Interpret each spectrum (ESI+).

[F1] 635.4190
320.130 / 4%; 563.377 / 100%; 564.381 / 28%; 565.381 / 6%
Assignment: Candidate ion formulas, none certain: C36H59O9+, score 0.20. Eluted at 352 s.

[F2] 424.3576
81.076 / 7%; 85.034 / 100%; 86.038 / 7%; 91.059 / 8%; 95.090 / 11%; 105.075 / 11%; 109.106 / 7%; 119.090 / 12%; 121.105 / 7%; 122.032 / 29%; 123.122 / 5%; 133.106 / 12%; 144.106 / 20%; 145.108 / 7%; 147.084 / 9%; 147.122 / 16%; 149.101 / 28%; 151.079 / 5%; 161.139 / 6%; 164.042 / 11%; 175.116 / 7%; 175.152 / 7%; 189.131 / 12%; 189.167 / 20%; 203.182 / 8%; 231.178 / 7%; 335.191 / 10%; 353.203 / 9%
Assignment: Ion formula probably C29H46NO+. This ion alone may not settle the call. Much of the strong signal is not assigned to this ion. Eluted at 399 s.

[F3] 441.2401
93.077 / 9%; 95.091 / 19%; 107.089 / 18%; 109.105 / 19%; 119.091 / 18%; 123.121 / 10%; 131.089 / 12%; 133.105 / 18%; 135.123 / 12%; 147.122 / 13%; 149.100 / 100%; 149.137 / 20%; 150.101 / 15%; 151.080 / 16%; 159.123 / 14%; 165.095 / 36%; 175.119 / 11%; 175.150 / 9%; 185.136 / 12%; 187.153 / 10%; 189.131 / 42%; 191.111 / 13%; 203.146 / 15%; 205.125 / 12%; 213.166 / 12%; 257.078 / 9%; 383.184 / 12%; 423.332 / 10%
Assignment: Not annotated. Eluted at 420 s.

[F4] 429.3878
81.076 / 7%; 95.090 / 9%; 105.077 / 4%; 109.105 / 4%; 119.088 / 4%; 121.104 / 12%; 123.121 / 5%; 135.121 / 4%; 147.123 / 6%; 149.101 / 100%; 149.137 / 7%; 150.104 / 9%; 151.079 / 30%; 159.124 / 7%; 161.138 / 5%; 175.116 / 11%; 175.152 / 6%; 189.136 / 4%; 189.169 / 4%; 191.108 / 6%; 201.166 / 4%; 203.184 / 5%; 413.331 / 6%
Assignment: Small ions: 159.124 C6H15N4O+. Candidate ion formulas, none certain: C25H53N2OS+, score 0.19. Eluted at 433 s.

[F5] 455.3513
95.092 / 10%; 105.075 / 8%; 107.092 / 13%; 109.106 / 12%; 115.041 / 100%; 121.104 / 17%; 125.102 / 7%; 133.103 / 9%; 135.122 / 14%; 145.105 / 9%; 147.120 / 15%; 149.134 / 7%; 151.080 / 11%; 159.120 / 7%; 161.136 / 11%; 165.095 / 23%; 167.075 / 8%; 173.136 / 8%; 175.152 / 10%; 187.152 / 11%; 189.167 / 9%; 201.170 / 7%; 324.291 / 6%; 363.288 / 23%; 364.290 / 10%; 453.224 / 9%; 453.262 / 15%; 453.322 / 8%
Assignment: Small ions: 149.134 C11H17+, 133.103 C10H13+. Eluted at 440 s.

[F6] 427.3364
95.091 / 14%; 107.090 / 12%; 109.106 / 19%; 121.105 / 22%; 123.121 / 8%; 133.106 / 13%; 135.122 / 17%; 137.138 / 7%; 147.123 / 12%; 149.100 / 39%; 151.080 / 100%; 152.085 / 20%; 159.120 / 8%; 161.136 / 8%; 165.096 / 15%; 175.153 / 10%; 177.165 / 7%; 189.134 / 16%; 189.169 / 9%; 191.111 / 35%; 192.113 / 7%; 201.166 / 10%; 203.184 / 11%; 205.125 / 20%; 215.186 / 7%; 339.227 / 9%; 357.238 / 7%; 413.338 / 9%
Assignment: Ion formula probably C27H43N2O2+. Much of the strong signal is not assigned to this ion. Eluted at 441 s.

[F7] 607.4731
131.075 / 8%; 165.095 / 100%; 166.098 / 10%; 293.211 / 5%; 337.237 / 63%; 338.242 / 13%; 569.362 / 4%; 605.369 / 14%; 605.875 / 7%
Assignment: Ion formula probably C38H64NaO4+. This ion alone may not settle the call. Eluted at 448 s.

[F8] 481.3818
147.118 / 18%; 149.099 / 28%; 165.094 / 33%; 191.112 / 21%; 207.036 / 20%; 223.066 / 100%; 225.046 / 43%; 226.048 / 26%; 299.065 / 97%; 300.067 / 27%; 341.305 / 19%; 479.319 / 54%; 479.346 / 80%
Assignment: Reads as siloxane background ion. Estimated probability 0.95. Eluted at 471 s.

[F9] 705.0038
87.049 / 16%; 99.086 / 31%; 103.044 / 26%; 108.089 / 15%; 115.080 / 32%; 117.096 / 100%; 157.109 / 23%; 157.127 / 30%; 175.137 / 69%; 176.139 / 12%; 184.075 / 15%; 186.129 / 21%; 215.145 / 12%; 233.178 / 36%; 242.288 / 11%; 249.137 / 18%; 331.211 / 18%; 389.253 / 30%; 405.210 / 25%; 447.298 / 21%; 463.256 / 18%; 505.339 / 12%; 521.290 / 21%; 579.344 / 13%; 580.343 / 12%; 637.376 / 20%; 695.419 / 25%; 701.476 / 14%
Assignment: Not annotated. Eluted at 488 s.

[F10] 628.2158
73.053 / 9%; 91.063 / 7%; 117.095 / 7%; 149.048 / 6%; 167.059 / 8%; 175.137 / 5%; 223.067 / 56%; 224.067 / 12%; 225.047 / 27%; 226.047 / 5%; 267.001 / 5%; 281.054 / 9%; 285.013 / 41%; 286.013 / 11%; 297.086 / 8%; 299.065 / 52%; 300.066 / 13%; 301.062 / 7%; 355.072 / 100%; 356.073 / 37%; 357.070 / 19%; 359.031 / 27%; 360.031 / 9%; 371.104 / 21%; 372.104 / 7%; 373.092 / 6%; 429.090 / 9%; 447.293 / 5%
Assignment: Reads as siloxane background ion. Estimated probability 0.95. Eluted at 540 s.

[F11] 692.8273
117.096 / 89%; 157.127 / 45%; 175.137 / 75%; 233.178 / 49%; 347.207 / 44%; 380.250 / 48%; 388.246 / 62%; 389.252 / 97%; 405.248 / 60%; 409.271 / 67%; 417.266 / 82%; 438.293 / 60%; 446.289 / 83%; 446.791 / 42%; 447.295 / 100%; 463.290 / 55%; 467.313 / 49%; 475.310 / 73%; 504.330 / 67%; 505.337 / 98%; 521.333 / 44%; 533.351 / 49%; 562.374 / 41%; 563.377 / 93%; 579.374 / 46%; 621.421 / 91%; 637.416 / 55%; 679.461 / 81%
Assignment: Reads as inorganic or metal-containing ion. This scan alone may not settle the call. Estimated probability 0.66. Eluted at 632 s.

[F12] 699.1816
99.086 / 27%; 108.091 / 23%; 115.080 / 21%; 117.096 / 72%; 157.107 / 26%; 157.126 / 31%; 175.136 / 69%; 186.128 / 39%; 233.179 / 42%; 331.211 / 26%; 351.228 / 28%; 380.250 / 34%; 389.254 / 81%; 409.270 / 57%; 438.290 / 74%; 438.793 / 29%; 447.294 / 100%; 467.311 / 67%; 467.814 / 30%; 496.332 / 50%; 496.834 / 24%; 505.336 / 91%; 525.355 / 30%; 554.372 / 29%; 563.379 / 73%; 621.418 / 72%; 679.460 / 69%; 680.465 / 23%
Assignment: Unknown. Eluted at 693 s.

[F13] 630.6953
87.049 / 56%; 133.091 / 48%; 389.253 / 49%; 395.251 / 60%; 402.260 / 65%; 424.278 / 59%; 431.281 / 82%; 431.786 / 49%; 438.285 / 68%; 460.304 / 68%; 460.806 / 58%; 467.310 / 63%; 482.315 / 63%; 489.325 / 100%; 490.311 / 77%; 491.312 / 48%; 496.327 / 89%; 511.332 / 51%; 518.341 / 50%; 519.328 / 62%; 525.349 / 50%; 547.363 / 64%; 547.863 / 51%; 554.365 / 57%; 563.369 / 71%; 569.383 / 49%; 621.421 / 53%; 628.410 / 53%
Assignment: Reads as inorganic or metal-containing ion. This scan alone may not settle the call. Estimated probability 0.52. Eluted at 694 s.

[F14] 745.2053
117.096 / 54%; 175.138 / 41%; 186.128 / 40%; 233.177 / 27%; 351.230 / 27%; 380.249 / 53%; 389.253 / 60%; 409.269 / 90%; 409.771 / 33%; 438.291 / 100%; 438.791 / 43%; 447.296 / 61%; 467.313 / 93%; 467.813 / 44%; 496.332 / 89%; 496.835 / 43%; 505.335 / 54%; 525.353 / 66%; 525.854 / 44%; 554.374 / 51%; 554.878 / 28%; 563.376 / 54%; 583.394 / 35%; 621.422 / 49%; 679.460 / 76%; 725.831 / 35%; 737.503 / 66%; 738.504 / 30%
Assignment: No annotation. Eluted at 722 s.

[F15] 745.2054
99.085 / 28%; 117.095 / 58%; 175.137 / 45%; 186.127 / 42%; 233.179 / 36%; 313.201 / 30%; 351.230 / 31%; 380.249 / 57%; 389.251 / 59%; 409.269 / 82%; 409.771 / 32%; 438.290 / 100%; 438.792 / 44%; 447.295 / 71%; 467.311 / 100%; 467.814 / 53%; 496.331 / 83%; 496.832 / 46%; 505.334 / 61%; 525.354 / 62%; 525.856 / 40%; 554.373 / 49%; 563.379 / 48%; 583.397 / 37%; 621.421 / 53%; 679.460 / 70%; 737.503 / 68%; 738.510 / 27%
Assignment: No annotation. Eluted at 724 s.

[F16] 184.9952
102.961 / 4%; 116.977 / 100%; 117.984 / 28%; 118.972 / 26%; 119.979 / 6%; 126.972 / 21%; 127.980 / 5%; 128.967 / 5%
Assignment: Reads as inorganic or metal-containing ion. Estimated probability 0.80. Eluted at 743 s.

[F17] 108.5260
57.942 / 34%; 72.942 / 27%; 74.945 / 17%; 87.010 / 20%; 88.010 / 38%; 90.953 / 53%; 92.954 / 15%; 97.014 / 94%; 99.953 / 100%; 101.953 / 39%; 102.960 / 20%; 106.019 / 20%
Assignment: Reads as inorganic or metal-containing ion. Estimated probability 0.80. Eluted at 744 s.

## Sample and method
Organism: Mus musculus
Mass spectrometer: impact
Study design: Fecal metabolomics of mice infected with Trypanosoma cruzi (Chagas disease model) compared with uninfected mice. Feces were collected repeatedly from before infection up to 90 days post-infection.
Run details: time: day 7 post-infection; method: LC-MS C18 positive ESI, maXis Impact; treatment: Trypanosoma cruzi infection (CL+Luc); health: Chagas disease (infected); material: feces; latitude and longitude as deposited: 32.84 N, 117.26 W; infection phase: post; extract: 50% methanol
